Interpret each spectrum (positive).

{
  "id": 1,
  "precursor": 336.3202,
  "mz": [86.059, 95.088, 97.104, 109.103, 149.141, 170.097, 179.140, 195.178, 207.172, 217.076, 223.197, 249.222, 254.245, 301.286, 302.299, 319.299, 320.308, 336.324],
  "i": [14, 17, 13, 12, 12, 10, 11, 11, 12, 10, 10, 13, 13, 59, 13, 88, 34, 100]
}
Mass differences fit NH3 to 319.299, H2O + NH3 to 301.286. Fragments with one fitting formula: 86.059 C4H8NO+. It comes off at 409 s.

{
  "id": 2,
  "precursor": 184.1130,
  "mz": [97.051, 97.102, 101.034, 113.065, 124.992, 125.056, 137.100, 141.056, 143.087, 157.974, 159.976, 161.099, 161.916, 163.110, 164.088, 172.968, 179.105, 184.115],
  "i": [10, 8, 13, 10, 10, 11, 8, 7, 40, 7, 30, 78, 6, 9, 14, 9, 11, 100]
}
Not annotated. It comes off at 208 s.

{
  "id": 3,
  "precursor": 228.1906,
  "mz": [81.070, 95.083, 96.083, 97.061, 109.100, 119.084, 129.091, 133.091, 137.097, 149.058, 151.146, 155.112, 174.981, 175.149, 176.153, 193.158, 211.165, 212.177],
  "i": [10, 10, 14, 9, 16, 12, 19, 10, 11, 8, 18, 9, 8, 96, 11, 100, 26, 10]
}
Mass differences fit NH3 to 211.165. It comes off at 275 s.

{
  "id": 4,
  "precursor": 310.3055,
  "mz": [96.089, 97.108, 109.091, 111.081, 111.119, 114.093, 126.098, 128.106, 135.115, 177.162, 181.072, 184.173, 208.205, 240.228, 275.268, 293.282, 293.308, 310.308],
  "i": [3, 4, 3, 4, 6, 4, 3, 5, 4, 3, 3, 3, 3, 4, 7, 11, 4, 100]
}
Tentatively the lipid FA 20:1 amide (C20H39NO, [M+H]+). It comes off at 466 s.

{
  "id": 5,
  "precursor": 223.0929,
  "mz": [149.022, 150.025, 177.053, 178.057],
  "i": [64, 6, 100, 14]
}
Mass differences fit C2H6O to 177.053. It comes off at 281 s.

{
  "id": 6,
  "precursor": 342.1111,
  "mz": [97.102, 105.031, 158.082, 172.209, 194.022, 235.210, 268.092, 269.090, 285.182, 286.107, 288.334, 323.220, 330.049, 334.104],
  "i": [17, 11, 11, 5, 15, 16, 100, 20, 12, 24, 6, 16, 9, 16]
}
Tentative formulas, best first: C13H21NNaO8+ (59% of fragment height). Fragments with one fitting formula: 97.102 C7H13+. It comes off at 304 s.

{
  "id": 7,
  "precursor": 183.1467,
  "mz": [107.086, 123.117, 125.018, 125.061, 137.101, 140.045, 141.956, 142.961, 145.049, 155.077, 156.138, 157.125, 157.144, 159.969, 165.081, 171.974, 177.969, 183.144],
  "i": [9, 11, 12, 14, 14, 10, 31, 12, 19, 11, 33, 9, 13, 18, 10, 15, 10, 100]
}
Mass differences fit HCN to 156.138. It comes off at 202 s.

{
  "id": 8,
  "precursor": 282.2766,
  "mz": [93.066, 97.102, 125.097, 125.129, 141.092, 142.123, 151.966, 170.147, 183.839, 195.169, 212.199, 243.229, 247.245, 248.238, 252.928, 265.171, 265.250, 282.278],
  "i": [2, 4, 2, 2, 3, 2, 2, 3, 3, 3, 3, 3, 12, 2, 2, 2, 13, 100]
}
The ion is C18H36NO+. It comes off at 433 s.

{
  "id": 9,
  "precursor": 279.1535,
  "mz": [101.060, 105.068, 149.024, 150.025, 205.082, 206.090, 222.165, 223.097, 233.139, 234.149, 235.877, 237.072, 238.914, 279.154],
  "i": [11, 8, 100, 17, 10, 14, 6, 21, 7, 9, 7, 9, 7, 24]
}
No confident match or formula. It comes off at 374 s.

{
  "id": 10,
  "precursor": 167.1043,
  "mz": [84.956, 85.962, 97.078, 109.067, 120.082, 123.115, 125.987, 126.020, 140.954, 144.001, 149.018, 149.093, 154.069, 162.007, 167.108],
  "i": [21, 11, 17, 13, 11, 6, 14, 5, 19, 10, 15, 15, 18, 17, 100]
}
Mass differences fit CO2 to 123.115. It comes off at 245 s.

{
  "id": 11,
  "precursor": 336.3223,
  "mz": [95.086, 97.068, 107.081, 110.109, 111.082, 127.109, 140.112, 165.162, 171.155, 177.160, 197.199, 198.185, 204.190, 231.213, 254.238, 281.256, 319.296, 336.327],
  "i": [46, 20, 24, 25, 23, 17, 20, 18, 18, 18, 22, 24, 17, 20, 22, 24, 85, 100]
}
Mass differences fit NH3 to 319.296. Fragments with one fitting formula: 95.086 C7H11+. It comes off at 474 s.

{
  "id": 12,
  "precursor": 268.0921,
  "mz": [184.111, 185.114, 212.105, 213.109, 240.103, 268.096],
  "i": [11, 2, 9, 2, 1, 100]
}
Tentative formulas, best first: C9H19NO6P+ (65% of fragment height). It comes off at 304 s.

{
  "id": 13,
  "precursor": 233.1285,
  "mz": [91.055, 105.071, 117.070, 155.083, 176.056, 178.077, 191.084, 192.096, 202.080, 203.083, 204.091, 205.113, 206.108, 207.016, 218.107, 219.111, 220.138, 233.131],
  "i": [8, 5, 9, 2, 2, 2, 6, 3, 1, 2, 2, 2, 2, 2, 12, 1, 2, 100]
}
Possibly a dimer of the ion at 117.070. Tentative formulas, best first: C13H17N2O2+ (65% of fragment height); C16H18Na+ (70% of fragment height). Mass differences fit C3H6 to 191.084, C6H6 to 155.083. Fragments with one fitting formula: 105.071 C8H9+, 91.055 C7H7+. Possible markers: 91.055 (benzyl or tropylium). It comes off at 249 s.

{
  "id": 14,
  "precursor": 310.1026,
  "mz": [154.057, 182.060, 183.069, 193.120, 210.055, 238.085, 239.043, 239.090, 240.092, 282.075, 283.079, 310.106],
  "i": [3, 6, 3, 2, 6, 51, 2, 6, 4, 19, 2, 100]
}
Ion formula probably C18H16NO4+. Confidence 0.58. It comes off at 159 s.

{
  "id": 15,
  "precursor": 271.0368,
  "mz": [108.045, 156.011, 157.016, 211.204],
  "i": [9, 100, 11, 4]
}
Tentative formulas, best first: C10H11N2O5S+ (60% of fragment height). The first would be C10H10N2O5S as [M+H]+. It comes off at 153 s.

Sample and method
MS platform: maXis
Preparation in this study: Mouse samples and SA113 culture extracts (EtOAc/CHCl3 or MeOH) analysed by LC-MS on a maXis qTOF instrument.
Material: standard mix of six compounds
Run type: standard
Data set: Staphylococcus aureus SA113 - Mice atopic dermatitis experiments
